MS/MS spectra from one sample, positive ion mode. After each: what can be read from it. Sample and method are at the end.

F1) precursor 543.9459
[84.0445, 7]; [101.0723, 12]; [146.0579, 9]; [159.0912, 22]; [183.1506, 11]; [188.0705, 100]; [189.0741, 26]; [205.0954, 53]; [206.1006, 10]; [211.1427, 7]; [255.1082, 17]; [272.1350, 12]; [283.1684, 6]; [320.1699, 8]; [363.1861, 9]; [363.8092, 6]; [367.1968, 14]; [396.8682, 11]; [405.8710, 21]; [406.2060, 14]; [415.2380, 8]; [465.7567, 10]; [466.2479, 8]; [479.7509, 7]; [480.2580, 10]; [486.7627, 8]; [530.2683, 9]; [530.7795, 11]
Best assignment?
Low-mass fragments fit 159.0912 C10H11N2+, 84.0445 C4H6NO+. No formula scored well. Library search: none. Observed at 3.4 min.

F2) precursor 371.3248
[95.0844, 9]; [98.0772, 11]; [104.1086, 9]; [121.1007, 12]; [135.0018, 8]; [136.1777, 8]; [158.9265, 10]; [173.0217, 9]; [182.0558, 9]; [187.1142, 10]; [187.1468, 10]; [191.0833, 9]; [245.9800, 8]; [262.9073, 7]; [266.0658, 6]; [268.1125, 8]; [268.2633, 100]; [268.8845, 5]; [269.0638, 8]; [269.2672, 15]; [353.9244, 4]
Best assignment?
Composition C21H43N2O3+; not identified further. A better scan would help confirm this. Observed at 6.1 min.
Assigned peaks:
  95.0844 C7H11+
  121.1007 C9H13+
  187.1468 C14H19+ (loss of C7H24N2O3)
  268.2633 C17H34NO+ (loss of C4H9NO2)

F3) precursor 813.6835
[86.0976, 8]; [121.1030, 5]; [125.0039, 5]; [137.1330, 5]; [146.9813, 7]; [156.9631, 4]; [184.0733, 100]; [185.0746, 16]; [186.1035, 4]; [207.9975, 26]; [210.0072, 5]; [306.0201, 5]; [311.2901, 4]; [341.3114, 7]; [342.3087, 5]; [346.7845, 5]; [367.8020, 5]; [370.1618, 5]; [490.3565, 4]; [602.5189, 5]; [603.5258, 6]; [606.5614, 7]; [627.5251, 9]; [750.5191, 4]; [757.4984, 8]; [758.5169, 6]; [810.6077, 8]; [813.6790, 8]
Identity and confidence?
Likely formula C47H93N2O6P ([M+H]+, ion C47H94N2O6P+). Observed at 9.8 min.
Assigned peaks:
  137.1330 C10H17+
  603.5258 C34H72N2O4P+
  627.5251 C36H72N2O4P+ (loss of C11H22O2)
  813.6790 precursor

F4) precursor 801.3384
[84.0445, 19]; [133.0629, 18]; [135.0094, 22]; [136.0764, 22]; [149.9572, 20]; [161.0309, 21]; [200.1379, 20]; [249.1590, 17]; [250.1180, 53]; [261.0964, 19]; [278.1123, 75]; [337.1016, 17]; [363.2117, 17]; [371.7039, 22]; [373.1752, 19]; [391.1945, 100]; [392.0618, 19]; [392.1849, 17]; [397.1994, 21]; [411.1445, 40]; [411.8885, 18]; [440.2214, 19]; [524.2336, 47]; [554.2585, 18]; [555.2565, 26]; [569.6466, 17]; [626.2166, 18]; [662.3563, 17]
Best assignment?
Likely formula C36H48N8O13 ([M+H]+, ion C36H49N8O13+). A better scan would help confirm this. Observed at 3.3 min.
Assigned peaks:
  84.0445 C4H6NO+
  133.0629 C7H7N3+•
  136.0764 C8H10NO+
  249.1590 C14H21N2O2+
  250.1180 C12H16N3O3+
  278.1123 C13H16N3O4+
  662.3563 C34H46N8O6+•

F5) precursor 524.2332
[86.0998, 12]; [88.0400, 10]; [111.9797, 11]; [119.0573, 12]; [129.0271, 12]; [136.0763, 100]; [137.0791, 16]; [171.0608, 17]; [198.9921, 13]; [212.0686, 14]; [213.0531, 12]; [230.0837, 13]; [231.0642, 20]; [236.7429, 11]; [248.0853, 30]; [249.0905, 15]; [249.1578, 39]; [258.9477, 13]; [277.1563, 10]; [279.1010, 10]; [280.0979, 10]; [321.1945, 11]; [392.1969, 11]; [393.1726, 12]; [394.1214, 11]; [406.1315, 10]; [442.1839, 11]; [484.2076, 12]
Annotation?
Low-mass fragments fit 136.0763 C8H10NO+, 88.0400 C3H6NO2+. No formula scored well. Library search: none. Observed at 2.6 min.

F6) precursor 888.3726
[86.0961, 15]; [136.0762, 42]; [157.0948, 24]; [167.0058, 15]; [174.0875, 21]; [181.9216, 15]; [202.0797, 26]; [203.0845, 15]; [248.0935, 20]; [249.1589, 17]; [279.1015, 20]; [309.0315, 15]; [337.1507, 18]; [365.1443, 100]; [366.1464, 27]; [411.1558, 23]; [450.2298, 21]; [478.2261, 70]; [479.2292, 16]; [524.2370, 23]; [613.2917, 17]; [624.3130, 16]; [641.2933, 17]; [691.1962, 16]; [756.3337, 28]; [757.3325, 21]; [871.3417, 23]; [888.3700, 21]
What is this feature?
Likely formula C39H53N9O15 ([M+H]+, ion C39H54N9O15+). A better scan would help confirm this. Observed at 3.3 min.
Assigned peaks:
  86.0961 C5H12N+
  136.0762 C8H10NO+
  174.0875 C6H12N3O3+
  203.0845 C16H11+
  249.1589 C14H21N2O2+
  691.1962 C27H31N8O14+ (loss of C12H23NO)
  871.3417 C39H51N8O15+ (loss of NH3)
  888.3700 precursor
Possible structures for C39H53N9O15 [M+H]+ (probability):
  CC(C)CC(NC(=O)C(Cc1ccc(O)cc1)NC(=O)C(CC(N)=O)NC(=O)C(N)CO)C(=O)NC(Cc1ccc(O)cc1)C(=O)NC(CC(=O)O)C(=O)NC(CC(N)=O)C(=O)O (in silico), p=10%
  something else, p=90%

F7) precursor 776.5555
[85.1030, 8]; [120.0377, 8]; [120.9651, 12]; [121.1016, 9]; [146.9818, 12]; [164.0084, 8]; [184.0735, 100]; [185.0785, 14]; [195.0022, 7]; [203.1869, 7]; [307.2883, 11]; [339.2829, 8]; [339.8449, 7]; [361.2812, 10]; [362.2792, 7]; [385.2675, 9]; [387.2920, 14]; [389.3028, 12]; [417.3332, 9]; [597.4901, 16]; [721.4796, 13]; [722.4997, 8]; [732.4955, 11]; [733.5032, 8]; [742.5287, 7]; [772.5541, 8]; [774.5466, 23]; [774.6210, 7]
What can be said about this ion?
Tentative composition C45H79NO7P+. Observed at 10.0 min.
Assigned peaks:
  121.1016 C9H13+
  362.2792 C19H41NO3P+
  389.3028 C25H41O3+
  732.4955 C42H71NO7P+ (loss of C3H8)

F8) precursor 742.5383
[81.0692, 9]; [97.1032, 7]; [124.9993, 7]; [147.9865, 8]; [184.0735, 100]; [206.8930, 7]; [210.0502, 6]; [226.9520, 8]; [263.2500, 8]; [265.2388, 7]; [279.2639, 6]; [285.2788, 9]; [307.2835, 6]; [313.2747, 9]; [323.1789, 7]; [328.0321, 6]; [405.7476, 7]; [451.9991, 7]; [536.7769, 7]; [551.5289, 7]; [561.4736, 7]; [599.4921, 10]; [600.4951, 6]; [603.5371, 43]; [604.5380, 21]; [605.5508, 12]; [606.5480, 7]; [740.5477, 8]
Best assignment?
Likely formula C41H76NO8P ([M+H]+, ion C41H77NO8P+). Observed at 8.7 min.
Assigned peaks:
  81.0692 C6H9+
  124.9993 C2H6O4P+
  285.2788 C18H37O2+
  313.2747 C19H37O3+
  603.5371 C39H71O4+ (loss of C2H6NO4P)
  605.5508 C39H73O4+ (loss of C2H4NO4P)
  606.5480 C38H72NO4+ (loss of C3H5O4P)

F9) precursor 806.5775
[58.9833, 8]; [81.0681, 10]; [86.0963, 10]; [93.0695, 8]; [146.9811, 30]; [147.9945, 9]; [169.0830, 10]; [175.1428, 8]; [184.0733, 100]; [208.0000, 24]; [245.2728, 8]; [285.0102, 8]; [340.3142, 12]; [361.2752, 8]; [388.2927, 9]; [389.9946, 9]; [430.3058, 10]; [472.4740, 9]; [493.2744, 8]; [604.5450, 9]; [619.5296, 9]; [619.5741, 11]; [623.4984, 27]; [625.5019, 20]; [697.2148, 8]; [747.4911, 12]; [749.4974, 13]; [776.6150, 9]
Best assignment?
Low-mass fragments fit 93.0695 C7H9+, 86.0963 C5H12N+. No formula scored well. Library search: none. Observed at 9.1 min.

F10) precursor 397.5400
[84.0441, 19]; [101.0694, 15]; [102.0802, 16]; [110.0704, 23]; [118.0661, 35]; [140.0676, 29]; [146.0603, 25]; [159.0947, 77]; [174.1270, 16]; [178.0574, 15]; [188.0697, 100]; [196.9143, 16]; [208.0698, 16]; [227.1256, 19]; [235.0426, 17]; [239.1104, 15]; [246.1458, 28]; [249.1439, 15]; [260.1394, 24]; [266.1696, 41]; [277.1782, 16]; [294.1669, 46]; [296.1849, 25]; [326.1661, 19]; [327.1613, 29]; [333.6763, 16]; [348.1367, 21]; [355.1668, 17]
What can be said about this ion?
Low-mass fragments fit 118.0661 C8H8N+, 84.0441 C4H6NO+. No formula scored well. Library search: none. Observed at 3.5 min.

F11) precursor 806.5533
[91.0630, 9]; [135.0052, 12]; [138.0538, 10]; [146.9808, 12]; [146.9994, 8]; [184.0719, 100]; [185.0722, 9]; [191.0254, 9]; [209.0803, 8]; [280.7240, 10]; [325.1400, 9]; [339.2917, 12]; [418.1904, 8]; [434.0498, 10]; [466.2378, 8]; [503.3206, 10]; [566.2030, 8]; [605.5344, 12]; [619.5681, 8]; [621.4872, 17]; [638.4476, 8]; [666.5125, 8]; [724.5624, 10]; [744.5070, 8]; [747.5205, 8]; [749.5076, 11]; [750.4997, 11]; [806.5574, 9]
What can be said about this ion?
Tentative composition C42H81NO11P+. Observed at 7.9 min.
Assigned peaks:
  209.0803 C11H13O4+
  325.1400 C13H26O7P+
  339.2917 C24H37N+•
  466.2378 C17H41NO11P+
  605.5344 C35H73O7+
  619.5681 C40H75O4+ (loss of C2H6NO7P)
  747.5205 C40H76O10P+ (loss of C2H5NO)
  806.5574 precursor

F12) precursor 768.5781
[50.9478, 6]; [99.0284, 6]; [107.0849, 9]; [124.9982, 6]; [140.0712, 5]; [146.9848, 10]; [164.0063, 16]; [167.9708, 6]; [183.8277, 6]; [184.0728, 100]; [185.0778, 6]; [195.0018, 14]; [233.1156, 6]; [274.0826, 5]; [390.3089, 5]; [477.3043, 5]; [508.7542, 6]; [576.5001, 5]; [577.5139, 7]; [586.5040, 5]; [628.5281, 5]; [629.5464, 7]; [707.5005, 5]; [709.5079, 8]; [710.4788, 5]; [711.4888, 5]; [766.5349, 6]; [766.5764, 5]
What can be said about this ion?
Low-mass fragments fit 140.0712 C7H10NO2+, 107.0849 C8H11+. No formula scored well. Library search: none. Observed at 8.9 min.

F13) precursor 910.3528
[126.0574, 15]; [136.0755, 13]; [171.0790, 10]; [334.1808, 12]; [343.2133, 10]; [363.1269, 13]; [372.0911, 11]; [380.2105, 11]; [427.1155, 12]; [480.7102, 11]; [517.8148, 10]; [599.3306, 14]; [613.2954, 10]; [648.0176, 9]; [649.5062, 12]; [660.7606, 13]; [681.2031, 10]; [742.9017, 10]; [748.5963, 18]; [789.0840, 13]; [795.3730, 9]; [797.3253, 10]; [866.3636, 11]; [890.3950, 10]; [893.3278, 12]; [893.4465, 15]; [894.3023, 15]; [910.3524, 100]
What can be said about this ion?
Likely formula C39H53N9O15 ([M+Na]+, ion C39H53N9NaO15+). This ion alone may not settle the call. Observed at 3.3 min.
Assigned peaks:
  136.0755 C8H10NO+
  866.3636 C38H53N9NaO13+ (loss of CO2)
  893.3278 C39H50N8NaO15+ (loss of NH3)
  910.3524 precursor

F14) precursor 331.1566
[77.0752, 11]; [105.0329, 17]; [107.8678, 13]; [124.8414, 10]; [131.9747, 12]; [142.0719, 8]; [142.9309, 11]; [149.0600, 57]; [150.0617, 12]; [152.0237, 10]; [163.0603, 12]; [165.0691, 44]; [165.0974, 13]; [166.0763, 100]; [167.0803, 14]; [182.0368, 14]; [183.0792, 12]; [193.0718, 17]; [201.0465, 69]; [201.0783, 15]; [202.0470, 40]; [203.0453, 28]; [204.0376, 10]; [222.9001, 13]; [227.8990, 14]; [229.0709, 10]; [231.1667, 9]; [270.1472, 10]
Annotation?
Likely formula C19H23ClN2O ([M+H]+, ion C19H24ClN2O+). Observed at 4.7 min.

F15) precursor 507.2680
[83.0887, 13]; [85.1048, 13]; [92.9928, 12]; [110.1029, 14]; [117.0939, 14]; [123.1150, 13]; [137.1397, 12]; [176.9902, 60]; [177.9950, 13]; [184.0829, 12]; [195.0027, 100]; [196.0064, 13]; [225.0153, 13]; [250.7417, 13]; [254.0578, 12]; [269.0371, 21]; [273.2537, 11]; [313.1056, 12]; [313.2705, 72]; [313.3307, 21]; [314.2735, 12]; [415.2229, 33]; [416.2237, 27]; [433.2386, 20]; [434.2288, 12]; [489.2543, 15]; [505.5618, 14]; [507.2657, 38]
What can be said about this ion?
Tentative composition C22H45NaO9P+. Observed at 7.0 min.

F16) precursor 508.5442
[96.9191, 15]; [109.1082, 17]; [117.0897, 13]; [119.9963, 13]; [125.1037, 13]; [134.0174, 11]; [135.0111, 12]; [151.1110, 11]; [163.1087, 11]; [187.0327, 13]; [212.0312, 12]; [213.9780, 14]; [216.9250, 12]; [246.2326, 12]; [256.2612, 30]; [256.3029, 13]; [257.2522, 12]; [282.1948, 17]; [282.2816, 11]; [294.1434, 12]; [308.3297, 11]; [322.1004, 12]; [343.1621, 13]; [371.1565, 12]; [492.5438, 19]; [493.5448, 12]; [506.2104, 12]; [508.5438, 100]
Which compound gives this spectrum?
Tentative composition C34H70NO+. Some main peaks are unassigned, so the spectrum may be mixed. Observed at 10.0 min.

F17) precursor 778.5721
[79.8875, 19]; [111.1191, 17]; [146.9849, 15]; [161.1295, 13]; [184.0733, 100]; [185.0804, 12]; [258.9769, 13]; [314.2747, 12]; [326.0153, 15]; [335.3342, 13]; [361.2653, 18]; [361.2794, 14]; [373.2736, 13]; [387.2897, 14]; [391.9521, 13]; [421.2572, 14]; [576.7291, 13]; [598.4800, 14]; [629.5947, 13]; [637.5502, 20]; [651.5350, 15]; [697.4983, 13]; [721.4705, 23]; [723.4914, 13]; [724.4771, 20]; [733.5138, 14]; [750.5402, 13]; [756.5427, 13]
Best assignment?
Tentative composition C45H81NO7P+. Observed at 8.1 min.

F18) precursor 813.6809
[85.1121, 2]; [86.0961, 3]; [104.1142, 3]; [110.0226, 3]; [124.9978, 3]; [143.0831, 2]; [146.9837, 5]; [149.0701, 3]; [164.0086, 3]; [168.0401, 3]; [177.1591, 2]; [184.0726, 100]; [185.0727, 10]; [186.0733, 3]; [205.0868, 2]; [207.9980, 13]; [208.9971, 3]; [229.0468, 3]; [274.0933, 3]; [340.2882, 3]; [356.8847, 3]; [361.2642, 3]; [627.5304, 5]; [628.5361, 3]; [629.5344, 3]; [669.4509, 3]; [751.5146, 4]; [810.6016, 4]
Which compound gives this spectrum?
Probably SM 42:2;O2, C47H93N2O6P, as [M+H]+. Observed at 8.5 min.
Assigned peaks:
  146.9837 C4H4O4P+

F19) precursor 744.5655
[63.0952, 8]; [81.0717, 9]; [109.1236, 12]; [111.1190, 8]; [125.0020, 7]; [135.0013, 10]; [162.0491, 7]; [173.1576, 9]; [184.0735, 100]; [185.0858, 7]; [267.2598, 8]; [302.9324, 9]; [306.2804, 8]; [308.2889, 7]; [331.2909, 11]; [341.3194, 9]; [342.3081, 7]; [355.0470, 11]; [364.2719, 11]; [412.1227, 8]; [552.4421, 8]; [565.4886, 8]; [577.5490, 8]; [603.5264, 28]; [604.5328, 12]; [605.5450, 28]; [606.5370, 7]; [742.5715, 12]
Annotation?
Probably SM 35:4;O3, C40H75N2O7P, as [M+NH4]+. Observed at 8.4 min.
Assigned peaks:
  306.2804 C20H36NO+
  341.3194 C25H41+
  364.2719 C17H39N3O3P+

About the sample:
Organism or sample type: Homo sapiens
MS platform: maXis
Method: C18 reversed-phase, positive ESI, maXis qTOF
Material: sputum
Study: Cross Sectional CF Sputum Samples
